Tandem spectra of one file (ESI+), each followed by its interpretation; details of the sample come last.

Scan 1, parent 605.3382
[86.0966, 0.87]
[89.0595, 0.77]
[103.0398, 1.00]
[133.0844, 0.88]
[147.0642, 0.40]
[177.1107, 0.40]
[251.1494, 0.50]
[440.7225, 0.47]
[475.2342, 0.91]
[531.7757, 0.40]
Fragments with one fitting formula: 89.0595 C4H9O2+, 86.0966 C5H12N+. Commonly read as 89.0595 (polyethylene glycol unit), 86.0966 (leucine or isoleucine immonium), though other structures fit.

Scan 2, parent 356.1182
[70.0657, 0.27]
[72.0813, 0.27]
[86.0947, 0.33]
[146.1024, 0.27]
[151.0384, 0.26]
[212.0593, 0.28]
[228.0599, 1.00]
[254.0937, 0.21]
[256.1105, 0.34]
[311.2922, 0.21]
Fragments with one fitting formula: 72.0813 C4H10N+.

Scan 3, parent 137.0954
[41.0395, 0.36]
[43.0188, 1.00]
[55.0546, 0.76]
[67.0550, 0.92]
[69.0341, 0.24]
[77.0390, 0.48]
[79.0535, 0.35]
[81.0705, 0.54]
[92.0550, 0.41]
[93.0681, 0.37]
Best ion formula, uncertain: C9H13O+. A better scan would help confirm this.
Peaks:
m/z 55.0546 C4H7+ (C5H6O lost)
m/z 67.0550 C5H7+ (C4H6O lost)
m/z 69.0341 C4H5O+ (C5H8 lost)
m/z 77.0390 C6H5+ (C3H8O lost)
m/z 79.0535 C6H7+ (C3H6O lost)
m/z 81.0705 C6H9+ (C3H4O lost)

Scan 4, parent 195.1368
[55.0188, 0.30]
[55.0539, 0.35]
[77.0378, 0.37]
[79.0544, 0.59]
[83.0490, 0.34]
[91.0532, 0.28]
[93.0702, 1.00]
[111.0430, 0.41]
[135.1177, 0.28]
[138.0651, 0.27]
Fragments with one fitting formula: 93.0702 C7H9+, 83.0490 C5H7O+, 79.0544 C6H7+, 77.0378 C6H5+, 55.0539 C4H7+.

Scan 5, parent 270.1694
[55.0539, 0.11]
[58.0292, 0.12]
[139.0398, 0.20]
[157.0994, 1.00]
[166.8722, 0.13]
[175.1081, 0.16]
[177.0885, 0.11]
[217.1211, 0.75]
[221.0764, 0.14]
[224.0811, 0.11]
Best ion formula, uncertain: C14H24NO4+. Much of the strong signal is not assigned to this ion.

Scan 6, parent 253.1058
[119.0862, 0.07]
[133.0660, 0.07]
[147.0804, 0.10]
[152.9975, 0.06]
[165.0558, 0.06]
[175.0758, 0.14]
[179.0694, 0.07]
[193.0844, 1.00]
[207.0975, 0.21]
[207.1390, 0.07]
Neutral losses: C2H4O2 to 193.0844. Tentative formulas, best first: C7H18N4O4P+ (score 0.17, explains 61%).

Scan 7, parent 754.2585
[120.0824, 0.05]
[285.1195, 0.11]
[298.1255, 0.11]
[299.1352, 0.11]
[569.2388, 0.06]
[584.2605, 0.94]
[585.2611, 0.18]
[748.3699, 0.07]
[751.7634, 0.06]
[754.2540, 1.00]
Tentative formulas, best first: C40H40N3O12+ (score 0.29, explains 69%).

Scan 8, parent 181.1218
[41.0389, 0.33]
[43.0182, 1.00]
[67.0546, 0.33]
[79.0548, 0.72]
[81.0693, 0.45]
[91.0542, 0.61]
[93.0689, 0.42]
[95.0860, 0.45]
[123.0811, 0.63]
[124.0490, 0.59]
Tentatively Dihydroactinidiolide, CC1(C)CCCC2(C)OC(=O)C=C12 (C11H16O2, [M+H]+).
Peaks:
m/z 41.0389 C3H5+
m/z 43.0182 C2H3O+
m/z 67.0546 C5H7+
m/z 79.0548 C6H7+
m/z 81.0693 C6H9+
m/z 91.0542 C7H7+ (C4H10O2 lost)
m/z 93.0689 C7H9+ (C4H8O2 lost)
m/z 95.0860 C7H11+ (C4H6O2 lost)
m/z 123.0811 C8H11O+ (C3H6O lost)
Structure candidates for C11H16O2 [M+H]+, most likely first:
Dihydroactinidiolide, CC1(C)CCCC2(C)OC(=O)C=C12 0.58
other 0.42

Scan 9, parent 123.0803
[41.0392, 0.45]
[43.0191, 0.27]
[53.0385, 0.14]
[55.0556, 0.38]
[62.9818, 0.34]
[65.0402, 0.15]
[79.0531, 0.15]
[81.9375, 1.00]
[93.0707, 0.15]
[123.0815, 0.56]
Composition C8H11O+; not identified further. Possibly formed in the source.

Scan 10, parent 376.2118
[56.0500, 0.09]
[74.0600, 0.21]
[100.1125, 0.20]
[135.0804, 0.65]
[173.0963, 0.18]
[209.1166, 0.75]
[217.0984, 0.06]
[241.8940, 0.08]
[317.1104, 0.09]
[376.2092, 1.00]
Composition C21H30NO5+; not identified further. Class: Benzene and substituted derivatives.
Peaks:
m/z 56.0500 C3H6N+
m/z 74.0600 C3H8NO+
m/z 100.1125 C6H14N+
m/z 135.0804 C9H11O+
m/z 173.0963 C12H13O+
m/z 209.1166 C12H17O3+
m/z 376.2092 C21H30NO5+ precursor
Structure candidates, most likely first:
Bisphenol A (2,3-dihydroxypropyl) glycidyl ether, CC(C)(c1ccc(OCC(O)CO)cc1)c1ccc(OCC2CO2)cc1 as [M+NH4]+ 0.30
CC(C)(c1ccc(OCC(O)CN)cc1)c1ccc(OCC(O)CO)cc1 as [M+H]+ 0.17
other 0.53

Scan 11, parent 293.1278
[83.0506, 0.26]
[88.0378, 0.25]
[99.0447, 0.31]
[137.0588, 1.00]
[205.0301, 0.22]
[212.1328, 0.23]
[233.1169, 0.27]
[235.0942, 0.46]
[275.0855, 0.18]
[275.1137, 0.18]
Best ion formula, uncertain: C18H17N2O2+.

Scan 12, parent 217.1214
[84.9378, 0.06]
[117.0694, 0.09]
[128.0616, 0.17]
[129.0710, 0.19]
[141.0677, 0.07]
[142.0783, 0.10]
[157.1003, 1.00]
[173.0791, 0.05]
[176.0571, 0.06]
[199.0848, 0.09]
Best ion formula, uncertain: C14H17O2+.
Peaks:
m/z 117.0694 C9H9+
m/z 128.0616 C10H8+•
m/z 157.1003 C12H13+ (C2H4O2 lost)

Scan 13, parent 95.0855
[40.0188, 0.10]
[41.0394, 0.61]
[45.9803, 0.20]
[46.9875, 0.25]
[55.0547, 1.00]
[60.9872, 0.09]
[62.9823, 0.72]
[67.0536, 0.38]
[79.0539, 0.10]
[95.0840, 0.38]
Best ion formula, uncertain: C7H11+. This spectrum alone may not be enough to confirm it.
Peaks:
m/z 41.0394 C3H5+ (C4H6 lost)
m/z 55.0547 C4H7+ (C3H4 lost)
m/z 67.0536 C5H7+ (C2H4 lost)
m/z 79.0539 C6H7+ (CH4 lost)

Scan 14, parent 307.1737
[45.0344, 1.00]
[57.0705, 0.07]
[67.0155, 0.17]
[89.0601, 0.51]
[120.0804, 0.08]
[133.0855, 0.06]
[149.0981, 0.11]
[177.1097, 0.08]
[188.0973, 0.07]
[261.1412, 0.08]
Fragments with one fitting formula: 133.0855 C6H13O3+, 120.0804 C8H10N+, 89.0601 C4H9O2+. Commonly read as 89.0601 (polyethylene glycol unit), though other structures fit.

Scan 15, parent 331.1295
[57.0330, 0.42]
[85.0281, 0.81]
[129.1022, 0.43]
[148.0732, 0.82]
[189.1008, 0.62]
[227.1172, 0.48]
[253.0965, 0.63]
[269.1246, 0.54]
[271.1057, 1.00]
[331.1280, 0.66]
Fragments with one fitting formula: 129.1022 C6H13N2O+, 85.0281 C4H5O2+, 57.0330 C3H5O+.

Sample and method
Source: Homo sapiens
Instrument: 6545 Q-TOF LC/MS
Study: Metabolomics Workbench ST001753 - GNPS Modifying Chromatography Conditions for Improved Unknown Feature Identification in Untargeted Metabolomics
